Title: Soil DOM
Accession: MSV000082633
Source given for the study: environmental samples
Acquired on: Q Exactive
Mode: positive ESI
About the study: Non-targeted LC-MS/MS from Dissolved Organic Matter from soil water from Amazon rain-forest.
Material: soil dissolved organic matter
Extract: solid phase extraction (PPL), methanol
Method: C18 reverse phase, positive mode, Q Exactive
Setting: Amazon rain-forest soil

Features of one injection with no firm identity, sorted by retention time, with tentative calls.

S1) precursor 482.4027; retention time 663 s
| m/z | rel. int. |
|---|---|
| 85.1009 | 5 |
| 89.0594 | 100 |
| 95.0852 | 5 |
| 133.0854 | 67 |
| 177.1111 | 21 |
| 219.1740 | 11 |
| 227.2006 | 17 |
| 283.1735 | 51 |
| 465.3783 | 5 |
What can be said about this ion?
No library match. No formula scored well. Fragments with one fitting formula: 133.0854 C6H13O3+, 89.0594 C4H9O2+. Possible markers: 133.0854 (polyethylene glycol unit), 89.0594 (polyethylene glycol unit).

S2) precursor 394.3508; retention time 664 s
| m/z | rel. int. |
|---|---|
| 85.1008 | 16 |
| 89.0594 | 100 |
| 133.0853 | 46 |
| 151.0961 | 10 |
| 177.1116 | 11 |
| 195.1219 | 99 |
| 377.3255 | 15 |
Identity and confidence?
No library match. No formula scored well. Fragments with one fitting formula: 151.0961 C6H15O4+, 133.0853 C6H13O3+, 89.0594 C4H9O2+, 85.1008 C6H13+. Possible markers: 133.0853 (polyethylene glycol unit), 89.0594 (polyethylene glycol unit).

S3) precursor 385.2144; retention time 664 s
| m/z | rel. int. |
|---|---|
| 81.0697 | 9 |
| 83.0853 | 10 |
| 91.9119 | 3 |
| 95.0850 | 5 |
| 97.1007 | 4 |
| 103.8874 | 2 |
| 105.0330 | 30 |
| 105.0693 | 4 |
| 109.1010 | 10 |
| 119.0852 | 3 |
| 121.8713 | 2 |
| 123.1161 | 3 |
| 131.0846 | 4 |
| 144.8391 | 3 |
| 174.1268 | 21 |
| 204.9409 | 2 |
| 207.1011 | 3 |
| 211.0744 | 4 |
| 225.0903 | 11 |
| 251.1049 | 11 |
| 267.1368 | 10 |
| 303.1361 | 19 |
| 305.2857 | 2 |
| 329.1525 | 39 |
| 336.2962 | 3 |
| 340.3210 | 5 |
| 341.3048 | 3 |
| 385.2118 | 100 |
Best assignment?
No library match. No formula scored well. Fragments with one fitting formula: 174.1268 C12H16N+, 131.0846 C10H11+, 123.1161 C9H15+, 119.0852 C9H11+, 109.1010 C8H13+, 105.0693 C8H9+, 97.1007 C7H13+, 95.0850 C7H11+, 83.0853 C6H11+, 81.0697 C6H9+.
